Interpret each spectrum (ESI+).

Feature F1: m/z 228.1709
{"ms2": [[69.069, 6.54], [70.065, 100.00, "C4H8N+"], [72.080, 11.65, "C4H10N+"], [84.080, 40.80], [85.039, 17.32, "C3H5N2O+"], [86.097, 43.31, "C5H12N+"], [110.073, 10.78], [112.077, 8.03, "C6H10NO+"], [127.088, 30.08], [129.103, 7.87, "C6H13N2O+"], [147.114, 7.48, "C6H15N2O2+"], [183.150, 13.07, "C10H19N2O+"], [211.144, 41.11, "C11H19N2O2+"], [228.170, 9.45, "C11H22N3O2+ precursor"]]}
Result: Ion C11H22N3O2+, likely [M+H]+ of C11H21N3O2; structure open. Elutes at 178 s.
Chance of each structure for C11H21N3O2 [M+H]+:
  CC(C)CC1NC(=O)C(CCCN)NC1=O (in silico) (0.10)
  3-(4-aminobutyl)-6-propan-2-ylpiperazine-2,5-dione, CC(C)C1NC(=O)C(CCCCN)NC1=O (in silico) (0.04)
  not listed (0.86)

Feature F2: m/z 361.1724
{"ms2": [[70.028, 26.86, "C3H4NO+"], [72.081, 28.20, "C4H10N+"], [84.044, 78.47, "C4H6NO+"], [84.081, 17.82, "C5H10N+"], [86.095, 100.00], [88.040, 26.32, "C3H6NO2+"], [102.054, 24.46], [118.086, 20.74, "C5H12NO2+"], [129.103, 42.29, "C6H13N2O+"], [133.061, 89.11, "C4H9N2O3+"], [187.106, 20.21], [216.096, 18.09], [229.118, 23.13, "C10H17N2O4+"], [244.093, 22.61, "C9H14N3O5+"]]}
Result: Tentative composition C14H25N4O7+. A better scan would help confirm this. Elutes at 178 s.

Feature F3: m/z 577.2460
{"ms2": [[72.080, 100.00, "C4H10N+"], [74.060, 44.46, "C3H8NO+"], [84.044, 22.74, "C4H6NO+"], [102.055, 15.56, "C4H8NO2+"], [129.067, 13.93], [133.061, 30.76, "C4H9N2O3+"], [171.077, 17.09, "C7H11N2O3+"], [189.088, 14.61], [217.082, 71.34, "C8H13N2O5+"], [227.068, 12.10, "C10H7N6O+"], [229.120, 22.92, "C11H13N6+"], [244.092, 37.84, "C9H14N3O5+"], [262.104, 17.55, "C9H16N3O6+"], [316.151, 29.71, "C13H22N3O6+"]]}
Result: Ion C22H37N6O12+, likely [M+H]+ of C22H36N6O12; structure open. Elutes at 178 s.
Chance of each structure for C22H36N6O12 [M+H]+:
  CC(C)C(NC(=O)C(CC(=O)O)NC(=O)C(N)C(C)O)C(=O)NC(CCC(=O)O)C(=O)NC(CC(N)=O)C(=O)O (in silico) (0.10)
  not listed (0.90)

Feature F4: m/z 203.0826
{"ms2": [[67.055, 7.48], [77.038, 11.13, "C6H5+"], [82.029, 7.30, "C4H4NO+"], [84.044, 8.58, "C4H6NO+"], [84.079, 13.32], [86.096, 31.76], [94.028, 7.67], [158.061, 8.03, "C10H8NO+"], [158.118, 10.95], [166.960, 9.12], [167.060, 9.49], [185.072, 100.00, "C11H9N2O+"], [186.072, 10.03], [203.081, 39.40, "C11H11N2O2+ precursor"]]}
Result: [M+H]+ of C11H10N2O2; best candidate, uncertain: Vasicinone, O=c1c2ccccc2nc2n1CCC2O. A better scan would help confirm this. Elutes at 179 s.
Chance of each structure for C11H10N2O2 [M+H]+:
  Vasicinone, O=c1c2ccccc2nc2n1CCC2O (0.55)
  not listed (0.45)

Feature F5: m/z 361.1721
{"ms2": [[70.027, 35.03], [72.080, 44.58, "C4H10N+"], [84.044, 82.47, "C4H6NO+"], [84.080, 25.81, "C5H10N+"], [86.096, 100.00, "C5H12N+"], [88.040, 35.99, "C3H6NO2+"], [101.070, 28.66, "C4H9N2O+"], [129.102, 29.93, "C6H13N2O+"], [133.060, 79.93, "C4H9N2O3+"], [187.111, 37.26, "C11H13N3+•"], [209.056, 35.03], [214.035, 26.76, "C8H8NO6+"], [227.067, 24.52, "C9H11N2O5+"], [244.090, 28.98]]}
Result: [M+H]+ of C14H24N4O7; a weak lead is Asp-Gln-Val, CC(C)C(NC(=O)C(CCC(N)=O)NC(=O)C(N)CC(=O)O)C(=O)O or something close to it. A better scan would help confirm this. Elutes at 179 s.
Chance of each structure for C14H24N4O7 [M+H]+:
  Asp-Gln-Val, CC(C)C(NC(=O)C(CCC(N)=O)NC(=O)C(N)CC(=O)O)C(=O)O (0.66)
  not listed (0.34)

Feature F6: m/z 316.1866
{"ms2": [[56.059, 4.45], [70.065, 100.00, "C4H8N+"], [71.069, 4.35], [72.081, 7.78, "C4H10N+"], [73.027, 5.28], [84.080, 13.72], [86.096, 12.61, "C5H12N+"], [87.100, 7.32], [98.986, 6.58], [130.051, 9.27], [143.116, 7.04], [169.135, 7.51, "C9H17N2O+"], [183.149, 21.23, "C10H19N2O+"], [184.152, 8.62]]}
Result: Ion C14H26N3O5+, likely [M+H]+ of C14H25N3O5; structure open. Class: Carboxylic acids and derivatives. Elutes at 179 s.
Chance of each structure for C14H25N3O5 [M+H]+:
  Pro-Ile-Ser, CCC(C)C(NC(=O)C1CCCN1)C(=O)NC(CO)C(=O)O (0.31)
  Pro-Ser-Ile, CCC(C)C(NC(=O)C(CO)NC(=O)C1CCCN1)C(=O)O (0.10)
  Pro-Val-Thr, CC(C)C(NC(=O)C1CCCN1)C(=O)NC(C(=O)O)C(C)O (0.07)
  not listed (0.52)

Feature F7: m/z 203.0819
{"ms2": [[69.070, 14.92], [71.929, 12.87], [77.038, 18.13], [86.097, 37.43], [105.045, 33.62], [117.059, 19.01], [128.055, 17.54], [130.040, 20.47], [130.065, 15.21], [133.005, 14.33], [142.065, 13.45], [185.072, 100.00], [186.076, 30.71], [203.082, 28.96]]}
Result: [M+H]+ of C11H10N2O2; best candidate, uncertain: Vasicinone, O=c1c2ccccc2nc2n1CCC2O. Elutes at 179 s.

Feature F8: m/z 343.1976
{"ms2": [[70.065, 100.00, "C4H8N+"], [71.068, 7.73], [72.081, 17.38, "C4H10N+"], [86.096, 12.26, "C5H12N+"], [147.077, 12.46, "C5H11N2O3+"], [154.086, 7.76, "C8H12NO2+"], [169.134, 37.57, "C9H17N2O+"], [183.148, 11.52], [189.125, 5.83], [197.128, 11.79], [227.105, 4.90], [244.130, 42.53, "C10H18N3O4+"], [245.133, 7.73], [247.126, 6.56]]}
Result: [M+H]+ of C15H26N4O5; a weak lead is Val-Pro-Gln, CC(C)C(N)C(=O)N1CCCC1C(=O)NC(CCC(N)=O)C(=O)O or something close to it. Elutes at 180 s.
Chance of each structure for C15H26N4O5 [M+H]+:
  Val-Pro-Gln, CC(C)C(N)C(=O)N1CCCC1C(=O)NC(CCC(N)=O)C(=O)O (0.57)
  not listed (0.43)

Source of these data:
Sample origin: Pseudomonas aeruginosa
Acquired on: timsTOF Pro
Strain: isolate CH4591
Time: grown to OD600 about 2
Material: bacterial cell pellet
Medium: LB medium
Method: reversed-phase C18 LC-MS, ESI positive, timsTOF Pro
Extract: methanol
Dataset: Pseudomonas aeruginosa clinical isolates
